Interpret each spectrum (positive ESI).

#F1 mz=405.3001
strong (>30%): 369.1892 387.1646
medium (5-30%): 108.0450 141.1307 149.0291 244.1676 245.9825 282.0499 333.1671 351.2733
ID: Low-mass fragments fit 108.0450 C6H6NO+. No formula scored well. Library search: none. Observed at 1198 s.

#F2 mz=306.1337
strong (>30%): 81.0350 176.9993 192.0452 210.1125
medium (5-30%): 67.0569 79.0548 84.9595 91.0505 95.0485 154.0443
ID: Best ion formula, uncertain: C16H20NO5+. Some main peaks are unassigned, so the spectrum may be mixed. Observed at 1201 s.

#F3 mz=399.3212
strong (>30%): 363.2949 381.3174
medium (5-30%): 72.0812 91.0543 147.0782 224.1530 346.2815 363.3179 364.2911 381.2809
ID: Low-mass fragments fit 91.0543 C7H7+, 72.0812 C4H10N+. No formula scored well. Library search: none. Observed at 1192 s.

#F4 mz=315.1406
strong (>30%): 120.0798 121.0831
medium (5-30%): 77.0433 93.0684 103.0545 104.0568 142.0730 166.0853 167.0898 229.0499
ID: Low-mass fragments fit 103.0545 C8H7+. No formula scored well. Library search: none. Observed at 1199 s.

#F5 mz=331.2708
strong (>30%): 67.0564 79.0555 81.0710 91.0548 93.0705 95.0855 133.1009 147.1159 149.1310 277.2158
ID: Low-mass fragments fit 95.0855 C7H11+, 93.0705 C7H9+, 91.0548 C7H7+, 81.0710 C6H9+, 79.0555 C6H7+. Often a marker: 91.0548 (benzyl or tropylium); isomers are possible. No formula scored well. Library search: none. Observed at 1198 s.

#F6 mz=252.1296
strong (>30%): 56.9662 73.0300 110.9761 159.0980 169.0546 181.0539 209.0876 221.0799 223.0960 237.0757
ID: No formula scored well. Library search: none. Observed at 1202 s.

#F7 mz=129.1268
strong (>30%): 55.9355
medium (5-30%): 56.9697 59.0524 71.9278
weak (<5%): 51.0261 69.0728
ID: C8H17O+; most likely C8H16O as [M+H]+. No structure assigned. Some main peaks are unassigned, so the spectrum may be mixed. Observed at 1196 s.

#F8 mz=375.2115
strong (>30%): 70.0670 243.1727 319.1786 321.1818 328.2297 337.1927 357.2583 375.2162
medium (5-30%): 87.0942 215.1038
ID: Precursor loses 3 H2O to 321.1818. No formula scored well. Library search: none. Observed at 1196 s.

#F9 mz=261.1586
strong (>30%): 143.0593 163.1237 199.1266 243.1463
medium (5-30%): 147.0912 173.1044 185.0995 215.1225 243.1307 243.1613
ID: Best ion formula, uncertain: C15H21N2O2+. Observed at 1201 s.

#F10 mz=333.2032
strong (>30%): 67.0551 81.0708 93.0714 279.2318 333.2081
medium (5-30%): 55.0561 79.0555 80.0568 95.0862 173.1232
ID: Best ion formula, uncertain: C20H29O4+. This spectrum alone may not be enough to confirm it. Observed at 1195 s.

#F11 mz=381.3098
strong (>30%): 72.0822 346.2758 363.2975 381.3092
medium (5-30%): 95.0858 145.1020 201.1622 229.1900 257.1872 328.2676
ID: Best ion formula, uncertain: C22H41N2O3+. A better scan would help confirm this. Observed at 1198 s.

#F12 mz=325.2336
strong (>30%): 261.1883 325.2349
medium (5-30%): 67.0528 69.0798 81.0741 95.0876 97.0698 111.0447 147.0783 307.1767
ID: Low-mass fragments fit 111.0447 C6H7O2+. No formula scored well. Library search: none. Observed at 1194 s.

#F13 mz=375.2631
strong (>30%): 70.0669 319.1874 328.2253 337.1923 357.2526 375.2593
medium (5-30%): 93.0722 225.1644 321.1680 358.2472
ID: Precursor loses H2O to 357.2526. No formula scored well. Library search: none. Observed at 1197 s.

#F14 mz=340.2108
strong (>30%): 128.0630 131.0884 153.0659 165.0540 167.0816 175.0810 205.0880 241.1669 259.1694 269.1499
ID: Fragment formulas: 259.1694 C17H23O2+, 165.0540 C9H9O3+. Best ion formula, uncertain: C18H30NO5+. Some main peaks are unassigned, so the spectrum may be mixed. Observed at 1193 s.

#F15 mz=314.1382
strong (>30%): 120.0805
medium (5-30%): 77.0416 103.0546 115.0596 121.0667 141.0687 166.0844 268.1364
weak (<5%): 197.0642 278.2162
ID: C18H20NO4+; most likely C18H19NO4 as [M+H]+. No structure assigned. Likely class: Carboxylic acids and derivatives. A better scan would help confirm this. Confidence 0.89. Observed at 1201 s.
Chance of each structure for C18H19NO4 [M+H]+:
O=C(NC(Cc1ccccc1)C(=O)O)C(O)Cc1ccccc1 (in silico) (0.11)
O=C(CCc1ccc(O)cc1)NC(Cc1ccccc1)C(=O)O (0.05)
2-[[2-(4-methoxyphenyl)acetyl]amino]-3-phenylpropanoic acid, COc1ccc(CC(=O)NC(Cc2ccccc2)C(=O)O)cc1 (0.03)
not listed (0.81)

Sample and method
Source given for the study: vinegar
MS platform: Agilent 5977B,  TripleTOF5600
This injection: material: commercial vinegar
Dataset: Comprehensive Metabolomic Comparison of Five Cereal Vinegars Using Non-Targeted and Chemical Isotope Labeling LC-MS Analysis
